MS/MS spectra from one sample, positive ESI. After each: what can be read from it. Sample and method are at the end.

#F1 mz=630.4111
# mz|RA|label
87.0439|50|C4H7O2+
89.0596|270|
93.0698|44|C7H9+
95.0490|39|
107.0854|60|C8H11+
119.0852|44|C9H11+
121.1008|34|
133.0858|109|
135.0806|34|
135.1166|56|C10H15+
243.1588|999|C13H23O4+
243.1838|49|
287.1846|114|C15H27O5+
331.2116|79|
Annotation: Best ion formula, uncertain: C33H61NO8P+. Likely class: Glycerophospholipids. (p = 0.67). Elutes at 4.3 min.

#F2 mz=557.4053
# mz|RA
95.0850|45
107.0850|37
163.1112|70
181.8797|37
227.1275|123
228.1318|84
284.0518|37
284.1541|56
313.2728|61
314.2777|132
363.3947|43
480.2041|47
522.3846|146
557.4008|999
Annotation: By mass alone: 107.0850 C8H11+, 95.0850 C7H11+. Elutes at 8.0 min.

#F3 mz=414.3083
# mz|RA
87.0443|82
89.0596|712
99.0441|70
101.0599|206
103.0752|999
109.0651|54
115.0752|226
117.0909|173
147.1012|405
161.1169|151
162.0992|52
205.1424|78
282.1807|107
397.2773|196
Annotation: By mass alone: 161.1169 C8H17O3+, 147.1012 C7H15O3+, 117.0909 C6H13O2+, 115.0752 C6H11O2+, 109.0651 C7H9O+, 103.0752 C5H11O2+, 101.0599 C5H9O2+, 99.0441 C5H7O2+, 89.0596 C4H9O2+, 87.0443 C4H7O2+. Often a marker: 89.0596 (polyethylene glycol unit); isomers are possible. Elutes at 3.5 min.

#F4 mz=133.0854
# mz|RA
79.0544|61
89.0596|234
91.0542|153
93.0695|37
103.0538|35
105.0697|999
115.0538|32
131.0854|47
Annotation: Composition C6H13O3+; not identified further. Possibly formed in the source. Elutes at 1.8 min.

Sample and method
Organism listed for the study: Homo sapiens
Acquired on: Q Exactive
Material: surface swab
Setting: house
Extract: ethanol
Dataset: Homechem LCMS data
Tags: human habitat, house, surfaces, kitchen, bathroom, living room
